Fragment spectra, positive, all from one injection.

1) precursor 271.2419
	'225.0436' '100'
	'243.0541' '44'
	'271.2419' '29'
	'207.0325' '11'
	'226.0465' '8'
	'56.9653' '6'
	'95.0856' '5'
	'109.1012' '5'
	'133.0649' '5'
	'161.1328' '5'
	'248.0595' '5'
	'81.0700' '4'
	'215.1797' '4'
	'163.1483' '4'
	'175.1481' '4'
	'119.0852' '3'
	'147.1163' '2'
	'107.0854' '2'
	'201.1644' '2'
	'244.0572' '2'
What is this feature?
Tentative composition C20H31+. The call may need more than this one scan. Some main peaks are unassigned, so the spectrum may be mixed. tR 4.1 min.

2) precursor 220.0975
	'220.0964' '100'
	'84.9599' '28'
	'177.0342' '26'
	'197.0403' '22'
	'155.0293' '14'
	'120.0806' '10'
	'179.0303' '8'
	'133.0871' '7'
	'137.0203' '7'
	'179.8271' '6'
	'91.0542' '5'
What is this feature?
Neutral losses: C5H7NO3 to 91.0542. By mass alone: 120.0806 C8H10N+, 91.0542 C7H7+. tR 0.9 min.

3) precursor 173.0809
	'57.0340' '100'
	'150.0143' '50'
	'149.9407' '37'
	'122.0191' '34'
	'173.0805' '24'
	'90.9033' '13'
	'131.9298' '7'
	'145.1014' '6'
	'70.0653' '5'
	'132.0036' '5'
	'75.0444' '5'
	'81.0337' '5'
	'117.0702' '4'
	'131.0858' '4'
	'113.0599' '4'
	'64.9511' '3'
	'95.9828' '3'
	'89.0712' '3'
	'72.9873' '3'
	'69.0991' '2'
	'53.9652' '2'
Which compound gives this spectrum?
Tentative composition C8H13O4+. tR 3.7 min.

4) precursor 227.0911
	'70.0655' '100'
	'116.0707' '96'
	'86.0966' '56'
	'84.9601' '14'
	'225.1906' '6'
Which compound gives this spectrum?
By mass alone: 116.0707 C5H10NO2+, 70.0655 C4H8N+. tR 0.8 min.

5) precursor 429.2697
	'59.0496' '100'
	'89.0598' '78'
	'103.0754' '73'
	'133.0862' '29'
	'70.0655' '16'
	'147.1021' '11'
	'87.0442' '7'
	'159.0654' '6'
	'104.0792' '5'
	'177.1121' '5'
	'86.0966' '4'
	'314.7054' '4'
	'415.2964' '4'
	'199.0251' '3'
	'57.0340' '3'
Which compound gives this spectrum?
By mass alone: 159.0654 C7H11O4+, 147.1021 C7H15O3+, 133.0862 C6H13O3+, 103.0754 C5H11O2+, 89.0598 C4H9O2+, 87.0442 C4H7O2+, 70.0655 C4H8N+, 59.0496 C3H7O+. tR 3.0 min.

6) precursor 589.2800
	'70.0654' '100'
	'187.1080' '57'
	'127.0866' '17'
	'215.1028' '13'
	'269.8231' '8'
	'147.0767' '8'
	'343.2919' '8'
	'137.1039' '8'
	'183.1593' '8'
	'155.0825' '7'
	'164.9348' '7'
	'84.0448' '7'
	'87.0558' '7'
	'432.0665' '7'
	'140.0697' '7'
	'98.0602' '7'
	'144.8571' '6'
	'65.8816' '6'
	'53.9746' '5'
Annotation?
Likely formula C24H40N6O11 ([M+H]+, ion C24H41N6O11+). A better scan would help confirm this. tR 2.4 min.
Peak assignments: 70.0654 C4H8N+; 84.0448 C4H6NO+; 87.0558 C3H7N2O+; 98.0602 C5H8NO+; 127.0866 C6H11N2O+; 147.0767 C5H11N2O3+; 155.0825 C7H11N2O2+; 187.1080 C8H15N2O3+; 215.1028 C9H15N2O4+

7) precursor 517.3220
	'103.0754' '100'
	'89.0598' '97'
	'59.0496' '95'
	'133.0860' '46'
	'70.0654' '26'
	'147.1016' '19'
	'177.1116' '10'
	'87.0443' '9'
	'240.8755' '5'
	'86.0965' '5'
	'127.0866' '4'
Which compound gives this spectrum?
By mass alone: 147.1016 C7H15O3+, 133.0860 C6H13O3+, 103.0754 C5H11O2+, 89.0598 C4H9O2+, 87.0443 C4H7O2+, 70.0654 C4H8N+, 59.0496 C3H7O+. tR 3.2 min.

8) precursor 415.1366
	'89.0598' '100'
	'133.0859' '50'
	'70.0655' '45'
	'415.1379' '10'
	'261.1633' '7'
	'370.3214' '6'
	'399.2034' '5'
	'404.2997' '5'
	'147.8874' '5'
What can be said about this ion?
By mass alone: 133.0859 C6H13O3+, 89.0598 C4H9O2+, 70.0655 C4H8N+. Formula candidates: C18H27N2O5S2+, score 0.09. tR 2.6 min.

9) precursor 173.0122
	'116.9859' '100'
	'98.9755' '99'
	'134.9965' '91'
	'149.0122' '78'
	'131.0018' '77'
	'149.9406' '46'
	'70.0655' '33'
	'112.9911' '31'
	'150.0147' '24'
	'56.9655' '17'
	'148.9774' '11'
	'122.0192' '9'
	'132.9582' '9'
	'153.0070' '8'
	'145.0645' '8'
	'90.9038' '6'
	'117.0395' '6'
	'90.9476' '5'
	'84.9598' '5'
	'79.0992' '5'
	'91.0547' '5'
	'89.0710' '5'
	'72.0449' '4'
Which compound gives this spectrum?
Probably not a sample metabolite as such: calcium adduct ion, CaC5H9O4+. tR 0.9 min.

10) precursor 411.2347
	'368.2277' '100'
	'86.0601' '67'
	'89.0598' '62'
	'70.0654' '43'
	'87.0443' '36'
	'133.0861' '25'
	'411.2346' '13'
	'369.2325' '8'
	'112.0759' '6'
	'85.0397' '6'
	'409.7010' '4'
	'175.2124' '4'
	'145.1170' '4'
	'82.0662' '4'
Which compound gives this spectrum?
By mass alone: 133.0861 C6H13O3+, 112.0759 C6H10NO+, 89.0598 C4H9O2+, 87.0443 C4H7O2+, 86.0601 C4H8NO+, 85.0397 C3H5N2O+, 70.0654 C4H8N+. Formula candidates: C17H35N2O9+, score 0.19. tR 2.3 min.

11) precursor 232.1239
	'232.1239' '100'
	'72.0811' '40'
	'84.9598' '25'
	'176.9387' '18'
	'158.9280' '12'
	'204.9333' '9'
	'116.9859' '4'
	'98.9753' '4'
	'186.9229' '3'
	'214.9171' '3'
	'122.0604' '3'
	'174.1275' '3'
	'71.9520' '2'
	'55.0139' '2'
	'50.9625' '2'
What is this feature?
Not annotated. tR 1.1 min.

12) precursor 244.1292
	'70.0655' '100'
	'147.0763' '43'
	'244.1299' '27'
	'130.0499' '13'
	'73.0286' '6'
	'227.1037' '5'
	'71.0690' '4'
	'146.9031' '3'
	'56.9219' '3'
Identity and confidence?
Likely Pro-Gln, NC(=O)CCC(NC(=O)C1CCCN1)C(=O)O or a close isomer (C10H17N3O4, [M+H]+). Class: Carboxylic acids and derivatives. tR 3.9 min.
Peak assignments: 70.0655 C4H8N+; 73.0286 C3H5O2+; 130.0499 C5H8NO3+; 147.0763 C5H11N2O3+ (loss of C5H7NO); 227.1037 C10H15N2O4+ (loss of NH3); 244.1299 C10H18N3O4+ (precursor)
Possible structures for C10H17N3O4 [M+H]+ (probability): 83% Pro-Gln, NC(=O)CCC(NC(=O)C1CCCN1)C(=O)O; 17% not listed

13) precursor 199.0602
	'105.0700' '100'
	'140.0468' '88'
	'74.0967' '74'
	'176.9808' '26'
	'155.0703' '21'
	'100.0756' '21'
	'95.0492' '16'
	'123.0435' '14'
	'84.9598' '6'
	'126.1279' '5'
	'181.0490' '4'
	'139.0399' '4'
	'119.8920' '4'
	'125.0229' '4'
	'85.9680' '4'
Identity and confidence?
Likely Syringic acid, COc1cc(C(=O)O)cc(OC)c1O (C9H10O5, [M+H]+). Class: Benzene and substituted derivatives. tR 2.3 min.
Peak assignments: 95.0492 C6H7O+; 123.0435 C7H7O2+ (loss of C2H4O3); 139.0399 C7H7O3+ (loss of C2H4O2); 140.0468 C7H8O3+•; 155.0703 C8H11O3+ (loss of CO2); 181.0490 C9H9O4+ (loss of H2O)
Possible structures for C9H10O5 [M+H]+ (probability): 73% Syringic acid, COc1cc(C(=O)O)cc(OC)c1O; 5% 3-Hydroxy-4,5-dimethoxybenzoic acid, COc1cc(C(=O)O)cc(O)c1OC; 22% not listed

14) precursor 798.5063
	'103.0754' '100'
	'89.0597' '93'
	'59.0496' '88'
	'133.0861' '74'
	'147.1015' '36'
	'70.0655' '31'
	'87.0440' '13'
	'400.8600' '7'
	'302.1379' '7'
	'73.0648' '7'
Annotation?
Tentative composition C35H76NO18+. Class: Organooxygen compounds. tR 3.6 min.
Peak assignments: 59.0496 C3H7O+; 73.0648 C4H9O+; 87.0440 C4H7O2+; 89.0597 C4H9O2+; 103.0754 C5H11O2+; 133.0861 C6H13O3+; 147.1015 C7H15O3+; 302.1379 C17H20NO4+

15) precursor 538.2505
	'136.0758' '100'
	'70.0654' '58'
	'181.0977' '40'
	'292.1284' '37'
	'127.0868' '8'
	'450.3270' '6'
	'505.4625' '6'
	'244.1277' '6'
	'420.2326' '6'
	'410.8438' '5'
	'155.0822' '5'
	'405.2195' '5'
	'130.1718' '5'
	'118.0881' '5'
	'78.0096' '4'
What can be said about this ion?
Tentative composition C24H36N5O9+. tR 2.3 min.
Peak assignments: 70.0654 C4H8N+; 127.0868 C6H11N2O+; 136.0758 C8H10NO+; 155.0822 C7H11N2O2+; 181.0977 C9H13N2O2+; 292.1284 C14H18N3O4+

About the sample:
Source: Homo sapiens
Mass spectrometer: Q Exactive
Preparation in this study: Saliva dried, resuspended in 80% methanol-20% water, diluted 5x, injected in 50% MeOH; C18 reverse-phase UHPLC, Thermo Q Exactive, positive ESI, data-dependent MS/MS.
Study design: Untargeted LC-MS/MS of saliva from adults with a range of depressive symptoms, lean to obese, to link the oral microbiome and metabolome with obesity, depressive symptoms and inflammation. Saliva was collected at five times across one day. Water blanks and standard mixes were run alongside.
Material: saliva
Time: 10:00 h
Extract: 80% methanol
Project: SEED - Saliva Dataset
Repository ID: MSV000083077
